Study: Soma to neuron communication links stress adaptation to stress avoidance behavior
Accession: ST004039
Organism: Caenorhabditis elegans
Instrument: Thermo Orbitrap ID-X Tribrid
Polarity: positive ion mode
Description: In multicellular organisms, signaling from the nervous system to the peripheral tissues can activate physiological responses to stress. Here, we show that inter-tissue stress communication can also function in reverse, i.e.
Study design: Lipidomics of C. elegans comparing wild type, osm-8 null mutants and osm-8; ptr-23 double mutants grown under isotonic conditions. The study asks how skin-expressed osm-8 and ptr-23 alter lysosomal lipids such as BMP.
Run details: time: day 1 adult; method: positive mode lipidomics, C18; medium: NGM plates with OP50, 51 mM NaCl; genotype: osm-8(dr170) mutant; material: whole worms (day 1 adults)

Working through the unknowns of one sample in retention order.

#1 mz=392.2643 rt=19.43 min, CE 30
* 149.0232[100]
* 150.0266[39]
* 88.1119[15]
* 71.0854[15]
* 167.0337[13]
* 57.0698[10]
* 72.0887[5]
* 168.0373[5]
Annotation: Best ion formula, uncertain: C19H38NO7+. This ion alone may not settle the call. The spectrum may be mixed.
Fragment ions: 57.0698 C4H9+ | 71.0854 C5H11+ | 88.1119 C5H14N+ | 149.0232 C8H5O3+ | 167.0337 C8H7O4+

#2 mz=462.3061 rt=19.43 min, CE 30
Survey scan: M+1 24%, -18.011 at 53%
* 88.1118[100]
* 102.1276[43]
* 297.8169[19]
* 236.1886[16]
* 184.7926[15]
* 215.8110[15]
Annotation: Low-mass fragments fit 102.1276 C6H16N+, 88.1118 C5H14N+. No formula scored well. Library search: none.

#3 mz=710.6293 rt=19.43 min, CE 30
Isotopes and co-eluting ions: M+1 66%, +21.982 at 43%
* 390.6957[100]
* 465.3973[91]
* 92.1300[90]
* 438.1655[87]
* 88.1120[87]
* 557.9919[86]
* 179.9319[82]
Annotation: The ion is C43H84NO6+. This scan alone may not settle the call. Much of the strong signal is not assigned to this ion.

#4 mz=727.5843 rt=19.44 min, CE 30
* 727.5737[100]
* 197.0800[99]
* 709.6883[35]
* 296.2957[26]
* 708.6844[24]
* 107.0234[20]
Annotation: The ion is C44H80NaO6+. This ion alone may not settle the call.

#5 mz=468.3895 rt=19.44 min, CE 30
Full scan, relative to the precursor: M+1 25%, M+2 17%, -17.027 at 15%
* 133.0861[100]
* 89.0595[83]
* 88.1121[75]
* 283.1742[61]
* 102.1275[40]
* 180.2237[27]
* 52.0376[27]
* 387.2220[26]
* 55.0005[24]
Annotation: Best ion formula, uncertain: C24H54NO7+.
Fragment ions: 283.1742 C12H27O7+

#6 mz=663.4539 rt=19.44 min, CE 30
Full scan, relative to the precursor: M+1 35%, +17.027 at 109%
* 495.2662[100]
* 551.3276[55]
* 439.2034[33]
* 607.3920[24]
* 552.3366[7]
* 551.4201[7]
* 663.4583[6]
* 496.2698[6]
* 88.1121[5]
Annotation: [M+H]+ of C42H63O4P, probably Tris(2,4-di-tert-butylphenyl)phosphate, CC(C)(C)c1ccc(OP(=O)(Oc2ccc(C(C)(C)C)cc2C(C)(C)C)Oc2ccc(C(C)(C)C)cc2C(C)(C)C)c(C(C)(C)C)c1.
Fragment ions: 439.2034 C26H32O4P+ | 495.2662 C30H40O4P+ | 551.3276 C34H48O4P+ | 663.4583 C42H64O4P+ (precursor)
Chance of each structure for C42H63O4P [M+H]+: Tris(2,4-di-tert-butylphenyl)phosphate, CC(C)(C)c1ccc(OP(=O)(Oc2ccc(C(C)(C)C)cc2C(C)(C)C)Oc2ccc(C(C)(C)C)cc2C(C)(C)C)c(C(C)(C)C)c1 (82%) | none of these (18%)

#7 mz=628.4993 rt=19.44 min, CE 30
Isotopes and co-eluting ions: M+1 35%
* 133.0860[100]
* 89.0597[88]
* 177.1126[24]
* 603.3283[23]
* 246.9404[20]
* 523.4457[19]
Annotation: Tentatively CCCCCCCCCCCCCCOCCOCCOCCOCCOCCOCCOCCOCCOCCO or a related isomer (C32H66O10, [M+NH4]+). Class: Organooxygen compounds.
Fragment ions: 89.0597 C4H9O2+ | 133.0860 C6H13O3+ | 177.1126 C8H17O4+
Chance of each structure for C32H66O10 [M+NH4]+: CCCCCCCCCCCCCCOCCOCCOCCOCCOCCOCCOCCOCCOCCO (63%) | none of these (37%)

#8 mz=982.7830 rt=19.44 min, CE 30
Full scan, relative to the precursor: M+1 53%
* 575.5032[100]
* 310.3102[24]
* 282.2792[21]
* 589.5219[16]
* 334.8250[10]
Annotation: Likely formula C57H108NO9P ([M+H]+, ion C57H109NO9P+). This scan alone may not settle the call.
Fragment ions: 282.2792 C18H36NO+ | 310.3102 C20H40NO+ | 575.5032 C37H67O4+
Chance of each structure for C57H108NO9P [M+H]+: CCCCCC=CCC=CCCCCCCCC(=O)OC(COC(=O)CCCCCCCCCCCCCCC)COP(=O)(O)OCCNC(=O)CCCCCCCCCCCCCCCCC (8%) | CCCCCC=CCC=CCCCCCCCC(=O)OCC(COP(=O)(O)OCCNC(=O)CCCCCCCCCCCCCCCCC)OC(=O)CCCCCCCCCCCCCCC (5%) | none of these (87%)

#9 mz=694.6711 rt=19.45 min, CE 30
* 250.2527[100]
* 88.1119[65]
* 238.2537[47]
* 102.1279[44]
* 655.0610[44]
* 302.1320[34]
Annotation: Likely formula C44H87NO4 ([M+H]+, ion C44H88NO4+).
Fragment ions: 88.1119 C5H14N+ | 102.1279 C6H16N+ | 250.2527 C17H32N+

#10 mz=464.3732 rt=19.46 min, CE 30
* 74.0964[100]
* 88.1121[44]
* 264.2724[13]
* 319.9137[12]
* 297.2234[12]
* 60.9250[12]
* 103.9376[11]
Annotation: Best ion formula, uncertain: C28H50NO4+. The spectrum may be mixed.
Fragment ions: 74.0964 C4H12N+ | 88.1121 C5H14N+

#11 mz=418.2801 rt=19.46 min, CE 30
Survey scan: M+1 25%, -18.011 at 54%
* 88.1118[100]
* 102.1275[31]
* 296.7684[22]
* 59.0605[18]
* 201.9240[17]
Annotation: Best ion formula, uncertain: C21H40NO7+. This scan alone may not settle the call.
Fragment ions: 88.1118 C5H14N+ | 102.1275 C6H16N+

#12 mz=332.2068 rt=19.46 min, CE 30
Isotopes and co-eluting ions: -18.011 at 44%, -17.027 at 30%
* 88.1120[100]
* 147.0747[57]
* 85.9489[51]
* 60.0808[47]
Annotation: Best ion formula, uncertain: C16H30NO6+. This scan alone may not settle the call.
Fragment ions: 60.0808 C3H10N+ | 88.1120 C5H14N+

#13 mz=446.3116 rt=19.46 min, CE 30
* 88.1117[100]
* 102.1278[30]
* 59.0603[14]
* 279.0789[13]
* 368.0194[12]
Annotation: Best ion formula, uncertain: C23H44NO7+. This scan alone may not settle the call. The spectrum may be mixed.
Fragment ions: 88.1117 C5H14N+ | 102.1278 C6H16N+

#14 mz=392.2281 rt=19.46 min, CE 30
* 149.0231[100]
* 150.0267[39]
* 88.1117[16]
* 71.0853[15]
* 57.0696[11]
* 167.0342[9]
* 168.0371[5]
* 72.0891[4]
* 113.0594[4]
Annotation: Best ion formula, uncertain: C18H34NO8+. This spectrum alone may not be enough to confirm it. The spectrum may be mixed.
Fragment ions: 57.0696 C4H9+ | 71.0853 C5H11+ | 149.0231 C8H5O3+ | 167.0342 C8H7O4+

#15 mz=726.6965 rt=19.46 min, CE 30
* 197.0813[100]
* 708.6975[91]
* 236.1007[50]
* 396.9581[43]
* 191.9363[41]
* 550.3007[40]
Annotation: Best ion formula, uncertain: C45H92NO5+. This scan alone may not settle the call. Much of the strong signal is not assigned to this ion.

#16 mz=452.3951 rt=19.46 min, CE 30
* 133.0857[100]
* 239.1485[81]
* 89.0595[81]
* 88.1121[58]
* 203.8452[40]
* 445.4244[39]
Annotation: Best ion formula, uncertain: C24H54NO6+. The spectrum may be mixed.
Fragment ions: 239.1485 C10H23O6+

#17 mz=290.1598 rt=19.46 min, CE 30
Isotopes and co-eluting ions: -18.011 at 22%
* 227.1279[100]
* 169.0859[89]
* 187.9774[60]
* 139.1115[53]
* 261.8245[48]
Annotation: Best ion formula, uncertain: C13H24NO6+. This scan alone may not settle the call.
Fragment ions: 139.1115 C9H15O+ | 169.0859 C9H13O3+ | 227.1279 C12H19O4+

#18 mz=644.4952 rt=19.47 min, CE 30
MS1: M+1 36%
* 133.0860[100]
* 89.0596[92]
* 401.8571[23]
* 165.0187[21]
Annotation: Best ion formula, uncertain: C32H70NO11+.
Fragment ions: 89.0596 C4H9O2+ | 133.0860 C6H13O3+ | 165.0187 C8H5O4+
Chance of each structure for C32H66O11 [M+NH4]+: CCCCCCCCCCCCOCCOCCOCCOCCOCCOCCOCCOCCOCCOCCO (48%) | none of these (52%)

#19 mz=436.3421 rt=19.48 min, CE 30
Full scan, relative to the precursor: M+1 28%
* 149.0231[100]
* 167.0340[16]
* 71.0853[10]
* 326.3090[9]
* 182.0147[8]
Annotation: Likely formula C26H42O4 ([M+NH4]+, ion C26H46NO4+).
Fragment ions: 71.0853 C5H11+ | 149.0231 C8H5O3+ | 167.0340 C8H7O4+
Chance of each structure for C26H42O4 [M+NH4]+: Dinonyl phthalate, CCCCCCCCCOC(=O)c1ccccc1C(=O)OCCCCCCCCC (11%) | Octyl decyl phthalate, CCCCCCCCCCOC(=O)c1ccccc1C(=O)OCCCCCCCC (5%) | 1-O-heptyl 2-O-undecyl benzene-1,2-dicarboxylate, CCCCCCCCCCCOC(=O)c1ccccc1C(=O)OCCCCCCC (4%) | bis(2-ethylheptyl) benzene-1,2-dicarboxylate, CCCCCC(CC)COC(=O)c1ccccc1C(=O)OCC(CC)CCCCC (3%) | none of these (77%)

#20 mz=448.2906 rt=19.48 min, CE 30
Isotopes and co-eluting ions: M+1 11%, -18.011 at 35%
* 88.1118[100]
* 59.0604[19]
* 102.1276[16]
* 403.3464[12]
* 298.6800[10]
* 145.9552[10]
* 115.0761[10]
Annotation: Low-mass fragments fit 102.1276 C6H16N+, 88.1118 C5H14N+, 59.0604 C2H7N2+. No formula scored well. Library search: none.

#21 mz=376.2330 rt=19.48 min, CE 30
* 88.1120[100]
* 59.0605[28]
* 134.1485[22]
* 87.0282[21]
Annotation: Best ion formula, uncertain: C18H34NO7+. This scan alone may not settle the call. The spectrum may be mixed.
Fragment ions: 88.1120 C5H14N+

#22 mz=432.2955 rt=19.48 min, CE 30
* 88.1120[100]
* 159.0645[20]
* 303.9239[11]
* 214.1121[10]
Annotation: Best ion formula, uncertain: C22H42NO7+. This scan alone may not settle the call. The spectrum may be mixed.
Fragment ions: 88.1120 C5H14N+ | 159.0645 C7H11O4+
